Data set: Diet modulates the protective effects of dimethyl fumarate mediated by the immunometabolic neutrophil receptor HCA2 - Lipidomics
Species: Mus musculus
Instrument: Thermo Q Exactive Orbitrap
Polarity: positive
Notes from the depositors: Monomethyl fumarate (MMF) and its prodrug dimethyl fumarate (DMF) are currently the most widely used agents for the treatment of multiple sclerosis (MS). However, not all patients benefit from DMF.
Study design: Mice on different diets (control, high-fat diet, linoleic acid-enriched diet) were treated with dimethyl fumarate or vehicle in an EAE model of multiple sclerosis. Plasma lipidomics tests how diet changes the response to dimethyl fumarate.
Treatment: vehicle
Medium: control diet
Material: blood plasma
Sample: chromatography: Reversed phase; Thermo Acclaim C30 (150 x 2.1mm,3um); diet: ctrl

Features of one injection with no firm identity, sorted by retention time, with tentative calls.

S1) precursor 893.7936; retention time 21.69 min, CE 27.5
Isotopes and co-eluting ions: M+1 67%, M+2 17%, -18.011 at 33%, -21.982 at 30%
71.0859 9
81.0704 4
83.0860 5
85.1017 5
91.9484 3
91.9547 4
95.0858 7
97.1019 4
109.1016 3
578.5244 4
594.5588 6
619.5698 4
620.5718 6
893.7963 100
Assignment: Ion formula probably C57H106NaO5+.
Peak formulas, by exact mass: 893.7963 C57H106NaO5+ precursor; 109.1016 C8H13+; 97.1019 C7H13+; 95.0858 C7H11+; 85.1017 C6H13+; 83.0860 C6H11+; 81.0704 C6H9+; 71.0859 C5H11+

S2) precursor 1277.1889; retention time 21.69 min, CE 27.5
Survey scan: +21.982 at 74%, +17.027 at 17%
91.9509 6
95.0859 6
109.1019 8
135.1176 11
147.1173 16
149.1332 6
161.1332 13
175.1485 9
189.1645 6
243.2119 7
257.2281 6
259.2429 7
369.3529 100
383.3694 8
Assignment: By mass alone: 161.1332 C12H17+, 149.1332 C11H17+, 147.1173 C11H15+, 135.1176 C10H15+, 109.1019 C8H13+, 95.0859 C7H11+.

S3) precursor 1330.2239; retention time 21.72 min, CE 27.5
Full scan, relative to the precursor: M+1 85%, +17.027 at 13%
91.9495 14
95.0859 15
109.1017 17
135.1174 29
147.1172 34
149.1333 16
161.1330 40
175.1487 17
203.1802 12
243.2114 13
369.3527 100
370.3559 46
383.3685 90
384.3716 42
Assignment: By mass alone: 161.1330 C12H17+, 149.1333 C11H17+, 147.1172 C11H15+, 135.1174 C10H15+, 109.1017 C8H13+, 95.0859 C7H11+.

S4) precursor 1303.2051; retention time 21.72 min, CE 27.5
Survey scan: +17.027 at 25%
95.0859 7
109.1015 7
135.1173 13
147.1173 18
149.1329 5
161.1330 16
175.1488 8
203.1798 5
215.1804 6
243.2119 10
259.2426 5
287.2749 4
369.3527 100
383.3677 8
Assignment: By mass alone: 161.1330 C12H17+, 149.1329 C11H17+, 147.1173 C11H15+, 135.1173 C10H15+, 109.1015 C8H13+, 95.0859 C7H11+.

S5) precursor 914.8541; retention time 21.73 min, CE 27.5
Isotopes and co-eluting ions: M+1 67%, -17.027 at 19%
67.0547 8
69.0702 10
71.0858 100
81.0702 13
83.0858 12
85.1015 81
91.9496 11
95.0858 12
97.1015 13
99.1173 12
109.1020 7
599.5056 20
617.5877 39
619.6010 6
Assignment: Ion formula probably C59H112NO5+.
Peak formulas, by exact mass: 619.6010 C41H79O3+; 617.5877 C41H77O3+; 109.1020 C8H13+; 99.1173 C7H15+; 97.1015 C7H13+; 95.0858 C7H11+; 85.1015 C6H13+; 83.0858 C6H11+; 81.0702 C6H9+; 71.0858 C5H11+; 69.0702 C5H9+; 67.0547 C5H7+

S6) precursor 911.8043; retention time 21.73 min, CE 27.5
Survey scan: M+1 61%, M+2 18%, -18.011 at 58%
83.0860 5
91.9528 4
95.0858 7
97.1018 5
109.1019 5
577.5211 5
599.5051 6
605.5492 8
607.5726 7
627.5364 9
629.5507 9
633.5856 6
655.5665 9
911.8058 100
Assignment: C57H108NaO6+; most likely C57H108O6 as [M+Na]+. No structure assigned.
Peak formulas, by exact mass: 911.8058 C57H108NaO6+ precursor; 655.5665 C41H76NaO4+; 627.5364 C39H72NaO4+; 607.5726 C39H75O4+; 599.5051 C37H68NaO4+; 109.1019 C8H13+; 97.1018 C7H13+; 95.0858 C7H11+; 83.0860 C6H11+

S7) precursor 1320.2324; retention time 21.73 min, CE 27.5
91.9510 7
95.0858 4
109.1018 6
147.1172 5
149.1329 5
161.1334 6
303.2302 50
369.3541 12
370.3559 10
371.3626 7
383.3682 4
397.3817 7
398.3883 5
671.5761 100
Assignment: By mass alone: 161.1334 C12H17+, 147.1172 C11H15+, 109.1018 C8H13+. The spectrum may be mixed.

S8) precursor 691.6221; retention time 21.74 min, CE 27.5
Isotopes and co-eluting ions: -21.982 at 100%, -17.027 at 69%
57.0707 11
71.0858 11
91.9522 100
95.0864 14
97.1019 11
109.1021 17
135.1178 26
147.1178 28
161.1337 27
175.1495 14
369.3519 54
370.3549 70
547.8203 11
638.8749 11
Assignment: The ion is C47H80NO2+. Likely class: Steroids and steroid derivatives. What was isolated is the M+1 isotope of that ion.

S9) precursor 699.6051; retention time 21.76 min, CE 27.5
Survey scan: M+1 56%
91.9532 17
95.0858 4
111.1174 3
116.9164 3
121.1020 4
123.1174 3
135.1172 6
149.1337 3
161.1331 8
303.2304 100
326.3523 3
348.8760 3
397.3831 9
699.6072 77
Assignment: [M+Na]+ of C47H80O2; probably SE 29:1/18:2, CCCCCC=CCC=CCCCCCCCC(=O)OC1CCC2(C)C(=CCC3C2CCC2(C)C(C(C)CCC(CC)C(C)C)CCC32)C1 or a near isomer. Likely class: Steroids and steroid derivatives.
Possible structures for C47H80O2 [M+Na]+ (probability): SE 29:1/18:2, CCCCCC=CCC=CCCCCCCCC(=O)OC1CCC2(C)C(=CCC3C2CCC2(C)C(C(C)CCC(CC)C(C)C)CCC32)C1 (77%); not listed (23%)
Peak formulas, by exact mass: 699.6072 C47H80NaO2+ precursor; 303.2304 C18H32NaO2+; 161.1331 C12H17+; 135.1172 C10H15+; 121.1020 C9H13+

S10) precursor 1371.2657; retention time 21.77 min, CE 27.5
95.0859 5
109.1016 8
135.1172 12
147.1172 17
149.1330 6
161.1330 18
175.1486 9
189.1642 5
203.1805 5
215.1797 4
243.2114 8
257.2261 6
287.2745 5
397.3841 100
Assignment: [2M+NH4]+ of C47H80O2; probably SE 29:1/18:2, CCCCCC=CCC=CCCCCCCCC(=O)OC1CCC2(C)C(=CCC3C2CCC2(C)C(C(C)CCC(CC)C(C)C)CCC32)C1 or a near isomer. This ion alone may not settle the call.
Peak formulas, by exact mass: 397.3841 C29H49+; 287.2745 C21H35+; 257.2261 C19H29+; 243.2114 C18H27+; 215.1797 C16H23+; 203.1805 C15H23+; 189.1642 C14H21+; 175.1486 C13H19+; 161.1330 C12H17+; 149.1330 C11H17+; 147.1172 C11H15+; 135.1172 C10H15+; 109.1016 C8H13+; 95.0859 C7H11+

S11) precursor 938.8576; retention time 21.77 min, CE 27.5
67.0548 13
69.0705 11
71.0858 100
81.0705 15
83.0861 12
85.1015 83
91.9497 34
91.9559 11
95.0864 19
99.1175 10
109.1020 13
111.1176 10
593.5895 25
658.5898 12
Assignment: Ion formula probably C61H112NO5+. This ion alone may not settle the call. The spectrum may be mixed.
Peak formulas, by exact mass: 658.5898 C43H78O4+•; 593.5895 C39H77O3+; 111.1176 C8H15+; 109.1020 C8H13+; 99.1175 C7H15+; 95.0864 C7H11+; 85.1015 C6H13+; 83.0861 C6H11+; 81.0705 C6H9+; 71.0858 C5H11+; 69.0705 C5H9+; 67.0548 C5H7+

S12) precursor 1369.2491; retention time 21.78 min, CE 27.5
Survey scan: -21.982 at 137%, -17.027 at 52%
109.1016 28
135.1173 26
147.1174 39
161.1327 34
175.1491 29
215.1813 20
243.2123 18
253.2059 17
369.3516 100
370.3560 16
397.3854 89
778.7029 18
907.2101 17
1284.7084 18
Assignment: By mass alone: 161.1327 C12H17+, 147.1174 C11H15+, 135.1173 C10H15+, 109.1016 C8H13+.

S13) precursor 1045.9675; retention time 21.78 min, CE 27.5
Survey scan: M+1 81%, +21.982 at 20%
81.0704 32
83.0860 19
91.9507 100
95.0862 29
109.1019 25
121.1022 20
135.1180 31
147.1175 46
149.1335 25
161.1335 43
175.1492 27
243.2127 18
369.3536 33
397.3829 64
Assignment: By mass alone: 161.1335 C12H17+, 149.1335 C11H17+, 147.1175 C11H15+, 135.1180 C10H15+, 121.1022 C9H13+, 109.1019 C8H13+, 95.0862 C7H11+, 83.0860 C6H11+, 81.0704 C6H9+.

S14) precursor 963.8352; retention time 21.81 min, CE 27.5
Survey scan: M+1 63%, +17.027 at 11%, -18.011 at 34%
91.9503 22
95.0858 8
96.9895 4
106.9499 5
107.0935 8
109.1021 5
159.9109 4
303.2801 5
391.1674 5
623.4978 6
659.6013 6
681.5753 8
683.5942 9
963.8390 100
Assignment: The ion is C61H112NaO6+. This ion alone may not settle the call.

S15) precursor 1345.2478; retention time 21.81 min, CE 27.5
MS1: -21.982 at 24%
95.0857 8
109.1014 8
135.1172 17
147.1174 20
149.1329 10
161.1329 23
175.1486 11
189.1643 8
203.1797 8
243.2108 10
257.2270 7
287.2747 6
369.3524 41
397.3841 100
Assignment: By mass alone: 161.1329 C12H17+, 149.1329 C11H17+, 147.1174 C11H15+, 135.1172 C10H15+, 109.1014 C8H13+, 95.0857 C7H11+.

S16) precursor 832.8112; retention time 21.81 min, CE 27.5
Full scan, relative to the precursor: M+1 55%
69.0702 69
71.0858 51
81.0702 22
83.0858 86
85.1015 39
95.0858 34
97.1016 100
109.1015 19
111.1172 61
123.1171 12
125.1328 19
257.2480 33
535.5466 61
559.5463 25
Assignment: Ion formula probably C54H106NO4+.
Peak formulas, by exact mass: 559.5463 C38H71O2+; 535.5466 C36H71O2+; 257.2480 C16H33O2+; 125.1328 C9H17+; 123.1171 C9H15+; 111.1172 C8H15+; 109.1015 C8H13+; 97.1016 C7H13+; 95.0858 C7H11+; 85.1015 C6H13+; 83.0858 C6H11+; 81.0702 C6H9+; 71.0858 C5H11+; 69.0702 C5H9+

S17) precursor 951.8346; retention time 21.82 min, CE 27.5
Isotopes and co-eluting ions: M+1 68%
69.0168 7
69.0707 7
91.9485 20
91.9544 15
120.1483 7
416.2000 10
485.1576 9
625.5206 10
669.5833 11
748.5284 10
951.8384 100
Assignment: The ion is C60H112NaO6+. This ion alone may not settle the call.

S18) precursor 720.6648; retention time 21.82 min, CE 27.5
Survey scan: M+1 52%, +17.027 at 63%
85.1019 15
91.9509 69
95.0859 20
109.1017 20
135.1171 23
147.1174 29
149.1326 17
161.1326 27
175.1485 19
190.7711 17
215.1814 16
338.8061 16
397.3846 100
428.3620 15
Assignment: [M+NH4]+ of C49H82O2; a weak lead is CCCCCC=CCC=CCC=CCCCCCCC(=O)OC1CCC2(C)C(=CCC3C2CCC2(C)C(C(C)CCC(CC)C(C)C)CCC32)C1 or something close to it. Likely class: Steroids and steroid derivatives.
Possible structures for C49H82O2 [M+NH4]+ (probability): CCC=CCC=CCC=CCCCCCCCCCC(=O)OC1CCC2(C)C(=CCC3C2CCC2(C)C(C(C)CCC(CC)C(C)C)CCC32)C1 (29%); CCCCCC=CCC=CCC=CCCCCCCC(=O)OC1CCC2(C)C(=CCC3C2CCC2(C)C(C(C)CCC(CC)C(C)C)CCC32)C1 (22%); CCCCCC=CCC=CCCCCCCCCCC(=O)OC1CCC2(C)C(=CCC3C2CCC2(C)C(C(C)C=CC(CC)C(C)C)CCC32)C1 (4%); not listed (45%)
Peak formulas, by exact mass: 397.3846 C29H49+; 215.1814 C16H23+; 175.1485 C13H19+; 161.1326 C12H17+; 149.1326 C11H17+; 147.1174 C11H15+; 135.1171 C10H15+; 109.1017 C8H13+; 95.0859 C7H11+; 85.1019 C6H13+

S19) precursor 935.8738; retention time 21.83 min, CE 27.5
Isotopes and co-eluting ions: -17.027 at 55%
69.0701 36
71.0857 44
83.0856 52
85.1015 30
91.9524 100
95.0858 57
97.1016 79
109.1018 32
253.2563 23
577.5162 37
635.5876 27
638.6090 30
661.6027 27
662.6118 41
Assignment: The ion is C58H115N2O6+. This ion alone may not settle the call.
Peak formulas, by exact mass: 662.6118 C42H80NO4+; 661.6027 C42H79NO4+•; 638.6090 C40H80NO4+; 577.5162 C32H69N2O6+; 109.1018 C8H13+; 97.1016 C7H13+; 95.0858 C7H11+; 85.1015 C6H13+; 83.0856 C6H11+; 71.0857 C5H11+; 69.0701 C5H9+

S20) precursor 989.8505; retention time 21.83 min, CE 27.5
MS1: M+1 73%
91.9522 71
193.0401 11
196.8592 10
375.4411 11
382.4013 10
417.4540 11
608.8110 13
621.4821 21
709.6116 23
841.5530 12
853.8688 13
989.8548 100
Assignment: The ion is C63H114NaO6+. A better scan would help confirm this.

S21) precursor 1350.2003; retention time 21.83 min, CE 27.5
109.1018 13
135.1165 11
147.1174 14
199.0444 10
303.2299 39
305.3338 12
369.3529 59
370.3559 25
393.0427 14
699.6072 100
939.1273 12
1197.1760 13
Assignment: Ion formula probably C94H157O4+. This ion alone may not settle the call.

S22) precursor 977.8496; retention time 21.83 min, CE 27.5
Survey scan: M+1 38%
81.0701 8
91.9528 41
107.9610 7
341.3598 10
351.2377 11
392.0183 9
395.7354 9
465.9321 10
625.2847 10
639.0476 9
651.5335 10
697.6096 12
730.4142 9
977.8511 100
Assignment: The ion is C62H114NaO6+. This ion alone may not settle the call.

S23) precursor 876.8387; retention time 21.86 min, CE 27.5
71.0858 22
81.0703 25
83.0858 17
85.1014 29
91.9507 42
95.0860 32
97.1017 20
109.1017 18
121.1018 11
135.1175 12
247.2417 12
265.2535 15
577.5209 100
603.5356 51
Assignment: C56H110NO5+; most likely C56H106O5 as [M+NH4]+. No structure assigned. Likely class: Glycerolipids. The spectrum may be mixed.
Peak formulas, by exact mass: 577.5209 C37H69O4+; 265.2535 C18H33O+; 247.2417 C18H31+; 135.1175 C10H15+; 121.1018 C9H13+; 109.1017 C8H13+; 97.1017 C7H13+; 95.0860 C7H11+; 85.1014 C6H13+; 83.0858 C6H11+; 81.0703 C6H9+; 71.0858 C5H11+

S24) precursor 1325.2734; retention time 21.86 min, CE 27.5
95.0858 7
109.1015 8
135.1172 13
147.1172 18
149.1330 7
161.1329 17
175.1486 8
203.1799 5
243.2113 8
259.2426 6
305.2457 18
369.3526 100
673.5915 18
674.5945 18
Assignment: By mass alone: 161.1329 C12H17+, 149.1330 C11H17+, 147.1172 C11H15+, 135.1172 C10H15+, 109.1015 C8H13+, 95.0858 C7H11+. The spectrum may be mixed.

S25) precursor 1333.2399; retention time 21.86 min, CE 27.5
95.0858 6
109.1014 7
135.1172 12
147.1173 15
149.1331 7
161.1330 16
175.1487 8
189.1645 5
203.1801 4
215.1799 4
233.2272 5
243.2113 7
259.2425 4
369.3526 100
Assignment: By mass alone: 161.1330 C12H17+, 149.1331 C11H17+, 147.1173 C11H15+, 135.1172 C10H15+, 109.1014 C8H13+, 95.0858 C7H11+. The spectrum may be mixed.

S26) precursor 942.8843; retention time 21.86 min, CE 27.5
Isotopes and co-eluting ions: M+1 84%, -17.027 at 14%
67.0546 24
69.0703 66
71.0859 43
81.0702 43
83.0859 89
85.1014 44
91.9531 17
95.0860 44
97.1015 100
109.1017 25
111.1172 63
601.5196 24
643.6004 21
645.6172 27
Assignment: Ion formula probably C61H116NO5+. This ion alone may not settle the call.
Peak formulas, by exact mass: 645.6172 C43H81O3+; 643.6004 C43H79O3+; 601.5196 C39H69O4+; 111.1172 C8H15+; 109.1017 C8H13+; 97.1015 C7H13+; 95.0860 C7H11+; 85.1014 C6H13+; 83.0859 C6H11+; 81.0702 C6H9+; 71.0859 C5H11+; 69.0703 C5H9+; 67.0546 C5H7+

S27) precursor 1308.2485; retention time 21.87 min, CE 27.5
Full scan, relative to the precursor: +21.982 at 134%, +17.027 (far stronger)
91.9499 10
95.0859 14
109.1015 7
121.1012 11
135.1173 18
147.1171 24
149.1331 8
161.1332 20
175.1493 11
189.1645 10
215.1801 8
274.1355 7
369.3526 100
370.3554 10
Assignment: By mass alone: 161.1332 C12H17+, 149.1331 C11H17+, 147.1171 C11H15+, 135.1173 C10H15+, 121.1012 C9H13+, 109.1015 C8H13+, 95.0859 C7H11+.

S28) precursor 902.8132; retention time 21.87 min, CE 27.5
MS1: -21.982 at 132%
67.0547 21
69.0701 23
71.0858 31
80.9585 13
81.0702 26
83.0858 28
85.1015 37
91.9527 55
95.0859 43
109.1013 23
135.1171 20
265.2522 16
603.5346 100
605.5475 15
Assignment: Ion formula probably C57H108NO6+.
Peak formulas, by exact mass: 603.5346 C39H71O4+; 265.2522 C18H33O+; 135.1171 C10H15+; 109.1013 C8H13+; 95.0859 C7H11+; 85.1015 C6H13+; 83.0858 C6H11+; 81.0702 C6H9+; 71.0858 C5H11+; 69.0701 C5H9+; 67.0547 C5H7+

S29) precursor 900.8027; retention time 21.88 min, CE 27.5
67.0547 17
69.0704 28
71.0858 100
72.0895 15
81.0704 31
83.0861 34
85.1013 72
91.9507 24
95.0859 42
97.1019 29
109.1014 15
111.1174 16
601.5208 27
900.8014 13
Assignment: Ion formula probably C57H106NO6+. The spectrum may be mixed.
Peak formulas, by exact mass: 900.8014 C57H106NO6+ precursor; 601.5208 C39H69O4+; 111.1174 C8H15+; 109.1014 C8H13+; 97.1019 C7H13+; 95.0859 C7H11+; 85.1013 C6H13+; 83.0861 C6H11+; 81.0704 C6H9+; 71.0858 C5H11+; 69.0704 C5H9+; 67.0547 C5H7+
